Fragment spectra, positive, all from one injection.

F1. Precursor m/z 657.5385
strong (>30%): 357.278 [C24H37O2+]
medium (5-30%): 358.283 215.178 [C16H23+] 265.252 [C18H33O+] 261.185 [C17H25O2+] 247.169 [C16H23O2+] 147.116 [C11H15+] 201.163 [C15H21+] 247.242 [C18H31+] 249.184 [C16H25O2+] 181.124 [C11H17O2+] 163.143 195.133 243.211 [C18H27+]
weak (<5%): 121.099 [C9H13+] 339.266 [C24H35O+] 216.181 135.116 [C10H15+] 149.133 [C11H17+] 283.264 [C18H35O2+] 275.198 [C18H27O2+]
Interpretation: Likely formula C42H72O5 ([M+H]+, ion C42H73O5+). Likely class: Steroids and steroid derivatives. Retention 774 s.
Possible structures for C42H72O5 [M+H]+ (probability): 30% CCCCCCCCC=CCCCCCCCC(=O)OC1CCC2(C)C(CCC3C2CC(O)C2(C)C(C(C)CCC(=O)O)CCC32)C1; 7% CCCCCCCCC=CCCCCCCCC(=O)OC1CCC2(C)C(C1)CC(O)C1C2CCC2(C)C(C(C)CCC(=O)O)CCC12 (in silico); 63% none of these

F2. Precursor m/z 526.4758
strong (>30%): 236.237 [C16H30N+] 224.237 [C15H30N+]
medium (5-30%): 237.238 254.250 [C16H32NO+]
Interpretation: Tentative composition C32H64NO4+. Retention 802 s.

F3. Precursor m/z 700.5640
strong (>30%): 264.268 [C18H34N+]
medium (5-30%): 265.272 282.279 [C18H36NO+] 252.270 [C17H34N+] 520.510 [C34H66NO2+]
weak (<5%): 697.529
Interpretation: Tentatively the lipid HexCer 34:1;O2 (C40H77NO8, [M+H]+). Retention 803 s.

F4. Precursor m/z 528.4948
strong (>30%): 165.090 [C10H13O2+] 430.381 256.263 [C16H34NO+] 510.487 [C32H64NO3+ (loss of H2O)] 238.254 [C16H32N+] 164.083
medium (5-30%): 265.106 257.268 272.258 [C16H34NO2+] 109.101 [C8H13+] 205.120 492.483 511.488 431.378 136.088 512.500 123.041 226.252 [C15H32N+] 135.115 [C10H15+] 149.091 273.261 137.098
Interpretation: Tentatively the lipid Cer 32:0;O3 (C32H65NO4, [M+H]+). Retention 829 s.

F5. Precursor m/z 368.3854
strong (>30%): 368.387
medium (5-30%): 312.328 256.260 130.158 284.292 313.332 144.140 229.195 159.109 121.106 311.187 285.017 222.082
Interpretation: Tentative composition C24H50NO+. Retention 832 s.

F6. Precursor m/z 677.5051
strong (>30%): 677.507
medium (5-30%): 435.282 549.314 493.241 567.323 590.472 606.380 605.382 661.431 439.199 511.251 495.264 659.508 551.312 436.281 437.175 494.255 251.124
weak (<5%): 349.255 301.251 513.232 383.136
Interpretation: Composition C37H70N2NaO7+; not identified further. This scan alone may not settle the call. Retention 843 s.

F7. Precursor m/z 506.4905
strong (>30%): 264.269 [C18H34N+]
medium (5-30%): 282.276 [C18H36NO+] 265.271 252.267 [C17H34N+] 119.079 289.129
weak (<5%): 306.030 123.041 168.035
Interpretation: Tentatively the lipid Cer 33:1;O2 (C33H65NO3, [M+H-H2O]+). Retention 863 s.

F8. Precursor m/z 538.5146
strong (>30%): 264.268 [C18H34N+]
medium (5-30%): 256.261 [C16H34NO+] 282.278 [C18H36NO+] 311.292 [C20H39O2+] 265.272 252.269 [C17H34N+] 520.505 [C34H66NO2+ (loss of H2O)]
weak (<5%): 284.262 236.240 [C16H30N+] 307.147 336.799
Interpretation: Likely the lipid Cer 34:1;O2 (C34H67NO3, [M+H]+). Retention 908 s.

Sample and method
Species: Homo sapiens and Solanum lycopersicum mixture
MS platform: maXis
Preparation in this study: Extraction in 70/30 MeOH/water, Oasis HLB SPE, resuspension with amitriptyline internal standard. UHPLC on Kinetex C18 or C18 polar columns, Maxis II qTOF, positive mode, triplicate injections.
Serum percent: 0
Material: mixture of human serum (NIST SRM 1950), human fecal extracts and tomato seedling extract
Extract: 70/30 methanol/water, SPE Oasis HLB
Project: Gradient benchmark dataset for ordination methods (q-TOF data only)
